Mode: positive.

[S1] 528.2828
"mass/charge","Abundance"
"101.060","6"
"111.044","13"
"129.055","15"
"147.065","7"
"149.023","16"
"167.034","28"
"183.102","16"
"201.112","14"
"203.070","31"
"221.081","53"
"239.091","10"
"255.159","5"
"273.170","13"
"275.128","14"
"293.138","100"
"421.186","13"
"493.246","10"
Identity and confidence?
Assigned ions: 293.138 C16H21O5+, 221.081 C12H13O4+, 203.070 C12H11O3+. Tentatively O=C(CCCCC(=O)OCCCCOC(=O)c1ccc(C(=O)OCCCCO)cc1)OCCCCO or a related isomer (C26H38O10, [M+NH4]+). tR 5.4 min.
Possible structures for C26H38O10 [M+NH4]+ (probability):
- O=C(CCCCC(=O)OCCCCOC(=O)c1ccc(C(=O)OCCCCO)cc1)OCCCCO, p=10%
- other, p=90%

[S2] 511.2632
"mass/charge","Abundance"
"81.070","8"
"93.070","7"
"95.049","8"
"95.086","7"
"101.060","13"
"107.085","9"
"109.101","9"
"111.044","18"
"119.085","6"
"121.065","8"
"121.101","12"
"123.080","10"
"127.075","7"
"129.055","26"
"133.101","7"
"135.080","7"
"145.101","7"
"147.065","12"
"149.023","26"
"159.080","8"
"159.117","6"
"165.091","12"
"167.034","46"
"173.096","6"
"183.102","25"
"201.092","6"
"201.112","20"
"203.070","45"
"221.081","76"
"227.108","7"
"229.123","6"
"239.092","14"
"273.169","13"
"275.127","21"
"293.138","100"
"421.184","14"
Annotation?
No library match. Formula candidates: C25H39N2O9+ 0.09. Fragments with one fitting formula: 147.065 C6H11O4+, 129.055 C6H9O3+, 123.080 C8H11O+, 121.101 C9H13+, 111.044 C6H7O2+, 109.101 C8H13+, 107.085 C8H11+, 101.060 C5H9O2+. tR 5.4 min.

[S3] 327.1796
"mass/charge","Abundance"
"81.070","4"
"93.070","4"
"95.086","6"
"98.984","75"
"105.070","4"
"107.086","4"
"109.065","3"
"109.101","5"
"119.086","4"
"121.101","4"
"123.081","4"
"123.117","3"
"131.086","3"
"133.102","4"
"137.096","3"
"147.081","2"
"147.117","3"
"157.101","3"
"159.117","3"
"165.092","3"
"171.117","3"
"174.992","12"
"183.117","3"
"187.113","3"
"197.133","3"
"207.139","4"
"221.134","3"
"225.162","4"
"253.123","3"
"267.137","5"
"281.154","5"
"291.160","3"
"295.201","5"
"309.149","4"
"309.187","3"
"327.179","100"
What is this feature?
Ion formula C17H27O6+; adduct and structure open. A better scan would help confirm this. tR 5.6 min.

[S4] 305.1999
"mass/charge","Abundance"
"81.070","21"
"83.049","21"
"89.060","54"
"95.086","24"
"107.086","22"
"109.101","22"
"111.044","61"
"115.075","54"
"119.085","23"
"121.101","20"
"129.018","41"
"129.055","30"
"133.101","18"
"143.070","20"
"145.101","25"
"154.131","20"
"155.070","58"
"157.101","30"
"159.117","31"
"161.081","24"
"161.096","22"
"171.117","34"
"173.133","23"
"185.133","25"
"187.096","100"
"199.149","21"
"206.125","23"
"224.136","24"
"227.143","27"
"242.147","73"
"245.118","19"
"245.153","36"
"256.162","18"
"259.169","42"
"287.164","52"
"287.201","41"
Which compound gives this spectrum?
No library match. No formula scored well. Fragments with one fitting formula: 173.133 C13H17+, 171.117 C13H15+, 159.117 C12H15+, 157.101 C12H13+, 145.101 C11H13+, 115.075 C6H11O2+, 95.086 C7H11+, 89.060 C4H9O2+. Commonly read as 89.060 (polyethylene glycol unit), though other structures fit. tR 5.6 min.

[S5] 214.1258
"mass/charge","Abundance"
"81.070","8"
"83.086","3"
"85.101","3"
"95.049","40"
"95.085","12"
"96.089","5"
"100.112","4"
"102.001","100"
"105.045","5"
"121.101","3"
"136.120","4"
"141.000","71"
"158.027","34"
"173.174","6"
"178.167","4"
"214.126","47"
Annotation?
Fragments: 102.001 C3H4NOS+, 95.085 C7H11+, 95.049 C6H7O+, 81.070 C6H9+. Likely Octhilinone, CCCCCCCCn1sccc1=O (C11H19NOS, [M+H]+). tR 5.6 min.
Possible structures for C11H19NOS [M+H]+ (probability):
- Octhilinone, CCCCCCCCn1sccc1=O, p=82%
- other, p=18%

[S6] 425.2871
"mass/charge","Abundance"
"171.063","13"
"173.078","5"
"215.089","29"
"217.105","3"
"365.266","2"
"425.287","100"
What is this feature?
Main product ions: 215.089 C8H16NaO5+, 173.078 C6H14NaO4+, 171.063 C6H12NaO4+. C22H42NaO6+; most likely C22H42O6 as [M+Na]+. No structure assigned. tR 5.7 min.

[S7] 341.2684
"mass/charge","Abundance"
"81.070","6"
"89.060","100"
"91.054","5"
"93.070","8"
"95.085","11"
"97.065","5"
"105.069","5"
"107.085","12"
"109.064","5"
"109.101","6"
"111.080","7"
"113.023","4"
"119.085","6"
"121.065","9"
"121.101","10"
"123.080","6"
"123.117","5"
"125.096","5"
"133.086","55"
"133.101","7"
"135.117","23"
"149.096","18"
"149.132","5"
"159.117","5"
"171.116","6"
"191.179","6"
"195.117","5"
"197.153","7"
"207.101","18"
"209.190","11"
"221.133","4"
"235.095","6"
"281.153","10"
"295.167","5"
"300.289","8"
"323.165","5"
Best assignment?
Peaks explained: 149.096 C10H13O+, 135.117 C10H15+, 107.085 C8H11+. Tentatively 3-[(Z)-tetradec-9-enoyl]oxyhexanoic acid, CCCCC=CCCCCCCCC(=O)OC(CCC)CC(=O)O or a related isomer (C20H36O4, [M+H]+). tR 5.7 min.
Possible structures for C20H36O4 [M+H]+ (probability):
- 3-[(Z)-tetradec-9-enoyl]oxyhexanoic acid, CCCCC=CCCCCCCCC(=O)OC(CCC)CC(=O)O, p=20%
- other, p=80%

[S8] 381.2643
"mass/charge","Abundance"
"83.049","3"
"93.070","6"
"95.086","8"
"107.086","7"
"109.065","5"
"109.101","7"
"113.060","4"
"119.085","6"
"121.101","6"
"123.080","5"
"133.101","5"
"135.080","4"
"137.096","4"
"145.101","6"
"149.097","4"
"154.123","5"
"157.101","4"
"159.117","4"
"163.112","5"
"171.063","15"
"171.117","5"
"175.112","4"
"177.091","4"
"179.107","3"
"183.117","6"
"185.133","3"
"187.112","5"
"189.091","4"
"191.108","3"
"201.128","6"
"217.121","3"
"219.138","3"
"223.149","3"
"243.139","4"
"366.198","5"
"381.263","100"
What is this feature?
Main product ions: 119.085 C9H11+, 109.101 C8H13+, 107.086 C8H11+, 95.086 C7H11+. Tentative composition C22H37O5+. tR 5.7 min.

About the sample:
Source given for the study: environmental samples
Mass spectrometer: Q Exactive
Run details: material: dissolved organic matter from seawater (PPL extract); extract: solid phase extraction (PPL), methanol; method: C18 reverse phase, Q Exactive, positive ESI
Data set: Lab ETNP 2017 and 2018
